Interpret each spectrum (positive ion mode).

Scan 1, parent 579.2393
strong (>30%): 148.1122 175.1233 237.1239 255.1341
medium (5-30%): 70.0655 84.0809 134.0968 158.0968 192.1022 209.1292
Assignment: Neutral losses: C12H20O10 to 255.1341. Low-mass fragments fit 158.0968 C11H12N+, 148.1122 C10H14N+, 134.0968 C9H12N+, 84.0809 C5H10N+, 70.0655 C4H8N+. Commonly read as 84.0809 (lysine or pipecolate immonium), 70.0655 (proline immonium), though other structures fit. tR 29 s.

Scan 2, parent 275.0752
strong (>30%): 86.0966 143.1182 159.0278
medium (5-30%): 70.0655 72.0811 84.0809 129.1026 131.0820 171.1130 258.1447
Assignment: Composition C10H12N4NaO4+; not identified further. tR 25 s.

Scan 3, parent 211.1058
strong (>30%): 87.0442 [C4H7O2+] 98.0214 [C2H5NNaO2+] 126.0553 [C6H8NO2+ (C2H8NNaO lost)] 211.1057 [C8H16N2NaO3+ (precursor)]
medium (5-30%): 70.0655 [C4H8N+] 89.0597 [C4H9O2+] 91.8891 166.0868 193.9304 195.1232
Assignment: Likely formula C8H16N2O3 ([M+Na]+, ion C8H16N2NaO3+). Class: Carboxylic acids and derivatives. Another ion of the same compound would help confirm this. tR 32 s.

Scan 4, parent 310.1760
strong (>30%): 70.0655 [C4H8N+] 213.1237 [C10H17N2O3+ (C5H7NO lost)] 310.1763 [C15H24N3O4+ (precursor)]
medium (5-30%): 84.0809 [C5H10N+] 98.0601 [C5H8NO+] 116.0708 [C5H10NO2+] 126.0552 [C6H8NO2+] 136.0761 [C8H10NO+] 195.1133 [C10H15N2O2+] 214.1273
Assignment: Likely Pro-Pro-Pro, O=C(O)C1CCCN1C(=O)C1CCCN1C(=O)C1CCCN1 or a close isomer (C15H23N3O4, [M+H]+). Class: Polypeptides. tR 23 s.
Structure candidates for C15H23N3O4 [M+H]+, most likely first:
- Pro-Pro-Pro, O=C(O)C1CCCN1C(=O)C1CCCN1C(=O)C1CCCN1, p=0.78
- none of these, p=0.22

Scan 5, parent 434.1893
strong (>30%): 72.0811 [C4H10N+] 169.0973 [C8H13N2O2+] 201.0697 434.1891 [C17H32N5O4S2+ (precursor)]
medium (5-30%): 70.0654 [C4H8N+] 84.0809 [C5H10N+] 112.0395 [C5H6NO2+] 112.1122 [C7H14N+] 127.0868 [C6H11N2O+] 323.1571 [C12H27N4O2S2+]
Assignment: Likely formula C17H31N5O4S2 ([M+H]+, ion C17H32N5O4S2+). Class: Carboxylic acids and derivatives. tR 23 s.

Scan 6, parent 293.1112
strong (>30%): 84.0810 [C5H10N+] 120.0810 [C8H10N+] 204.1022 [C12H14NO2+ (H4NNaO3 lost)] 275.1005 [C12H16N2NaO4+ (H2O lost)] 293.1111 [C12H18N2NaO5+ (precursor)]
medium (5-30%): 72.0811 [C4H10N+] 86.0965 [C5H12N+] 129.1024 [C6H13N2O+] 147.0444 [C9H7O2+] 197.0904 [C7H14N2NaO3+ (C5H4O2 lost)]
Assignment: Ion formula probably C12H18N2NaO5+. Another ion of the same compound would help confirm this. tR 39 s.

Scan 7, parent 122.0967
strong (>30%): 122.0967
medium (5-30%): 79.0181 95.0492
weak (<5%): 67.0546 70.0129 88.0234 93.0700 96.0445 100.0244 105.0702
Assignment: Composition C8H12N+; not identified further. A better scan would help confirm this. tR 27 s.

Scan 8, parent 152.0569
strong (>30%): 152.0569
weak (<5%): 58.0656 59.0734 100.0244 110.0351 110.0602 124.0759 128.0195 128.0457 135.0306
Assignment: Composition C5H6N5O+; not identified further. tR 23 s.

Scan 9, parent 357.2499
strong (>30%): 70.0654 [C4H8N+] 357.2495 [C17H33N4O4+ (precursor)]
medium (5-30%): 72.0811 [C4H10N+] 84.0809 [C5H10N+] 110.0715 [C5H8N3+] 116.0708 [C5H10NO2+] 124.0761 [C7H10NO+] 129.1024 [C6H13N2O+] 142.0865 [C7H12NO2+] 229.1548 [C11H21N2O3+]
Assignment: Ion formula probably C17H33N4O4+. A better scan would help confirm this. tR 18 s.
Structure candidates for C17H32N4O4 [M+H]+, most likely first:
- Leu-Lys-Pro, CC(C)CC(N)C(=O)NC(CCCCN)C(=O)N1CCCC1C(=O)O, p=0.03
- Pro-Lys-Ile, CCC(C)C(NC(=O)C(CCCCN)NC(=O)C1CCCN1)C(=O)O, p=0.03
- Lys-Pro-Ile, CCC(C)C(NC(=O)C1CCCN1C(=O)C(N)CCCCN)C(=O)O, p=0.03
- Lys-Ile-Pro, CCC(C)C(NC(=O)C(N)CCCCN)C(=O)N1CCCC1C(=O)O, p=0.03
- none of these, p=0.88

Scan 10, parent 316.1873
strong (>30%): 70.0655 [C4H8N+] 86.0966 [C5H12N+] 201.1239 [C9H17N2O3+] 253.1183 [C12H17N2O4+ (C2H9NO lost)]
medium (5-30%): 84.0809 [C5H10N+] 96.0445 [C5H6NO+] 128.0710 [C6H10NO2+] 158.0927 [C6H12N3O2+] 166.0866 [C9H12NO2+] 211.1084 [C10H15N2O3+]
Assignment: Likely formula C14H25N3O5 ([M+H]+, ion C14H26N3O5+). A better scan would help confirm this. tR 39 s.

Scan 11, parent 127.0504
strong (>30%): 127.0505 [C5H7N2O2+ (precursor)]
medium (5-30%): 84.0445 [C4H6NO+ (HNCO lost)] 84.9598 109.0398 [C5H5N2O+ (H2O lost)] 110.0238 [C5H4NO2+ (NH3 lost)]
weak (<5%): 82.0653 100.0244 102.9704 108.0445 109.0286
Assignment: [M+H]+ of C5H6N2O2, probably Thymine, Cc1cnc(O)nc1O. Class: Diazines. tR 30 s.
Structure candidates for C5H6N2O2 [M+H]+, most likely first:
- Thymine, Cc1cnc(O)nc1O, p=0.87
- none of these, p=0.13

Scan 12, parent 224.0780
strong (>30%): 178.0726 [C7H8N5O+ (CH2O2 lost)]
medium (5-30%): 179.0761 209.0924 224.0780 [C8H10N5O3+ (precursor)]
weak (<5%): 70.0655 [C4H8N+] 84.0809 181.0974 206.0928
Assignment: [M+H]+ of C8H9N5O3; best candidate, uncertain: 2-[(6-oxo-1,7-dihydropurin-2-yl)amino]propanoic acid, CC(Nc1nc2nc[nH]c2c(=O)[nH]1)C(=O)O. tR 26 s.
Structure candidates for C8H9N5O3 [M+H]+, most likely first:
- 2-[(6-oxo-1,7-dihydropurin-2-yl)amino]propanoic acid, CC(Nc1nc2nc[nH]c2c(=O)[nH]1)C(=O)O, p=0.57
- none of these, p=0.43

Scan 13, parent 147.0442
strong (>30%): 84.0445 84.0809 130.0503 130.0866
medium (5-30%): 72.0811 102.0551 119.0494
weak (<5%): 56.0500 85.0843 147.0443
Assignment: Low-mass fragments fit 84.0809 C5H10N+, 84.0445 C4H6NO+, 72.0811 C4H10N+. Commonly read as 84.0809 (lysine or pipecolate immonium), 84.0445 (glutamate or glutamine fragment), though other structures fit. tR 21 s.

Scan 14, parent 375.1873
strong (>30%): 72.0811 [C4H10N+] 84.0810 [C5H10N+] 86.0966 [C5H12N+] 129.1025 [C6H13N2O+] 130.0503 [C5H8NO3+] 147.0768 [C5H11N2O3+] 201.1240 [C9H17N2O3+]
medium (5-30%): 84.0446 [C4H6NO+] 200.1398 [C9H18N3O2+] 214.1077 [C10H16NO4+]
Assignment: Tentatively Leu-Asp-Gln, CC(C)CC(N)C(=O)NC(CC(=O)O)C(=O)NC(CCC(N)=O)C(=O)O or a related isomer (C15H26N4O7, [M+H]+). Class: Polypeptides. tR 29 s.
Structure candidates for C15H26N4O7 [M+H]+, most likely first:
- Leu-Asp-Gln, CC(C)CC(N)C(=O)NC(CC(=O)O)C(=O)NC(CCC(N)=O)C(=O)O, p=0.16
- none of these, p=0.84

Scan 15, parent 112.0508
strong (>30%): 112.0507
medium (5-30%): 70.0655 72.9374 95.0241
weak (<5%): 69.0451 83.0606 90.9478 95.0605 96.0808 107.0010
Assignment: Likely formula C4H5N3O ([M+H]+, ion C4H6N3O+). tR 18 s.

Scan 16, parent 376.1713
strong (>30%): 86.0966 [C5H12N+]
medium (5-30%): 72.0811 [C4H10N+] 84.0445 [C4H6NO+] 84.0810 [C5H10N+] 134.0450 [C4H8NO4+] 148.0608 [C5H10NO4+] 215.1392 [C10H19N2O3+] 243.1343 [C11H19N2O4+] 245.0770 [C9H13N2O6+] 263.0877 [C9H15N2O7+]
Assignment: Tentatively Ile-Glu-Asp, CCC(C)C(N)C(=O)NC(CCC(=O)O)C(=O)NC(CC(=O)O)C(=O)O or a related isomer (C15H25N3O8, [M+H]+). Class: Polypeptides. tR 26 s.
Structure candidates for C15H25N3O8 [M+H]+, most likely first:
- Ile-Glu-Asp, CCC(C)C(N)C(=O)NC(CCC(=O)O)C(=O)NC(CC(=O)O)C(=O)O, p=0.33
- Leu-Glu-Asp, CC(C)CC(N)C(=O)NC(CCC(=O)O)C(=O)NC(CC(=O)O)C(=O)O, p=0.05
- none of these, p=0.62

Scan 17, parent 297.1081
strong (>30%): 70.0291 [C3H4NO+] 136.0761 [C8H10NO+] 165.0548 [C9H9O3+] 182.0816 [C9H12NO3+] 251.1028 [C12H15N2O4+ (CH2O2 lost)]
medium (5-30%): 74.0239 [C2H4NO2+] 84.0809 [C5H10N+] 123.0443 [C7H7O2+] 166.0726 297.1085 [C13H17N2O6+ (precursor)]
Assignment: [M+H]+ of C13H16N2O6; best candidate, uncertain: NC(CC(=O)NC(Cc1ccc(O)cc1)C(=O)O)C(=O)O. tR 30 s.
Structure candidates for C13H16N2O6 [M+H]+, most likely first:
- NC(CC(=O)NC(Cc1ccc(O)cc1)C(=O)O)C(=O)O, p=0.62
- Aspartyltyrosine, NC(CC(=O)O)C(=O)NC(Cc1ccc(O)cc1)C(=O)O, p=0.09
- none of these, p=0.29

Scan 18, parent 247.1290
strong (>30%): 86.0966 [C5H12N+]
medium (5-30%): 72.0811 [C4H10N+] 84.0445 [C4H6NO+] 87.0999 118.0865 [C5H12NO2+] 129.1025 [C6H13N2O+] 183.1133 [C9H15N2O2+ (CH2O2 + H2O lost)] 229.1186 [C10H17N2O4+ (H2O lost)] 247.1290 [C10H19N2O5+ (precursor)]
weak (<5%): 228.1345
Assignment: Likely formula C10H18N2O5 ([M+H]+, ion C10H19N2O5+). Class: Carboxylic acids and derivatives. tR 20 s.
Structure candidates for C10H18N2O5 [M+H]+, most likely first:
- Ile-Asp, CCC(C)C(N)C(=O)NC(CC(=O)O)C(=O)O, p=0.13
- Leu-Asp, CC(C)CC(N)C(=O)NC(CC(=O)O)C(=O)O, p=0.11
- Asp-Ile, CCC(C)C(NC(=O)C(N)CC(=O)O)C(=O)O, p=0.07
- none of these, p=0.69

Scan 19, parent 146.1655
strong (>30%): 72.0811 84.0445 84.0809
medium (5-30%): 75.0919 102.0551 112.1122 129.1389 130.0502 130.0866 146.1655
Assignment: spermidine, NCCCCNCCCN; C7H19N3, [M+H]+. No standard was run. Much of the strong signal is not assigned to this ion. tR 33 s.

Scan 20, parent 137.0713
strong (>30%): 95.0604 [C5H7N2+ (C2H2O lost)] 137.0713 [C7H9N2O+ (precursor)]
medium (5-30%): 79.0546 [C6H7+ (CH2N2O lost)] 91.0543 95.0855 96.0444 [C5H6NO+ (C2H3N lost)] 110.0603 [C6H8NO+ (HCN lost)] 111.0555 [C5H7N2O+ (C2H2 lost)] 113.9639 128.9510
Assignment: Ion formula probably C7H9N2O+. A better scan would help confirm this. tR 41 s.

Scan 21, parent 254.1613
strong (>30%): 195.1133 [C10H15N2O2+ (CH5N3 lost)] 254.1612 [C11H20N5O2+ (precursor)]
medium (5-30%): 137.0462 [C5H5N4O+] 138.0495 167.1180 [C9H15N2O+ (C2H5N3O lost)] 194.1293 [C10H16N3O+ (CH4N2O lost)] 196.1168 237.1346 [C11H17N4O2+ (NH3 lost)]
weak (<5%): 70.0654 125.0712
Assignment: Tentatively Verpacamide A, NC(N)=NCCCC1NC(=O)C2CCCN2C1=O or a related isomer (C11H19N5O2, [M+H]+). tR 23 s.
Structure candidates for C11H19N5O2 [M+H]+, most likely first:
- Verpacamide A, NC(N)=NCCCC1NC(=O)C2CCCN2C1=O, p=0.51
- none of these, p=0.49

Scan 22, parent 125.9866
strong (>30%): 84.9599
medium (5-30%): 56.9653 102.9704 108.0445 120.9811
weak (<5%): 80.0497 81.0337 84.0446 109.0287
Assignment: Probably not a sample metabolite as such: calcium adduct ion, CaC3H4NO2+. tR 39 s.

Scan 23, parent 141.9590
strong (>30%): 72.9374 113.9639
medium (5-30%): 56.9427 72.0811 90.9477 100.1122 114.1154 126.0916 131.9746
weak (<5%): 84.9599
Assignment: Reads as inorganic or metal-containing ion. tR 19 s.

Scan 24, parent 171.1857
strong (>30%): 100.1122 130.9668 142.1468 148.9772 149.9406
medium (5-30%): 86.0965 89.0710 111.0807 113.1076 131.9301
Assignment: Composition C10H23N2+; not identified further. A better scan would help confirm this. tR 40 s.

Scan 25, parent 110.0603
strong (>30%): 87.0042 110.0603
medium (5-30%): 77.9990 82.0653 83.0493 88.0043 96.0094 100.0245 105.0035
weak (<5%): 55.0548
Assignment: Composition C6H8NO+; not identified further. Possibly formed in the source. tR 38 s.

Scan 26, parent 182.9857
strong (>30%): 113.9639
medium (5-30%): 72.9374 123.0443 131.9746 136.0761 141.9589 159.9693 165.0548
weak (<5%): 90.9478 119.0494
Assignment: Probably not a sample metabolite as such: iron adduct ion, FeC5H7N2O2+. tR 28 s.

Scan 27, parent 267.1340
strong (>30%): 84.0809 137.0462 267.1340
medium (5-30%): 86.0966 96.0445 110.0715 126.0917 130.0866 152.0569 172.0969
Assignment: Composition C13H19N2O4+; not identified further. A better scan would help confirm this. tR 20 s.

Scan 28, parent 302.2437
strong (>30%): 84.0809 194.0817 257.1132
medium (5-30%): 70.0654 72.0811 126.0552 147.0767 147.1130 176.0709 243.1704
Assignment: Ion formula probably C15H32N3O3+. Much of the strong signal is not assigned to this ion. tR 19 s.

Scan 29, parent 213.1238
strong (>30%): 70.0655 [C4H8N+] 213.1237 [C10H17N2O3+ (precursor)]
medium (5-30%): 72.0811 [C4H10N+] 116.0708 [C5H10NO2+ (C5H7NO lost)]
weak (<5%): 71.0688 81.0337 84.0809 110.0715
Assignment: Tentatively Pro-Pro, O=C(O)C1CCCN1C(=O)C1CCCN1 or a related isomer (C10H16N2O3, [M+H]+). tR 19 s.
Structure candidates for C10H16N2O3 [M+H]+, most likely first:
- Pro-Pro, O=C(O)C1CCCN1C(=O)C1CCCN1, p=0.58
- none of these, p=0.42

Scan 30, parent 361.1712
strong (>30%): 361.1715 [C14H25N4O7+ (precursor)]
medium (5-30%): 70.0655 [C4H8N+] 72.0811 [C4H10N+] 84.0809 [C5H10N+] 85.0285 [C4H5O2+] 116.0707 [C5H10NO2+] 147.1131 [C6H15N2O2+] 158.0814 [C7H12NO3+] 204.0981 [C7H14N3O4+] 256.1292 [C11H18N3O4+]
Assignment: Likely formula C14H24N4O7 ([M+H]+, ion C14H25N4O7+). A better scan would help confirm this. tR 18 s.

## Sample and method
Source: Mus musculus
Acquired on: Q Exactive
Treatment: mono-colonized with Closhidium histolytica
Material: feces
Title: Mono-Colonized GF Reporter Mice
MassIVE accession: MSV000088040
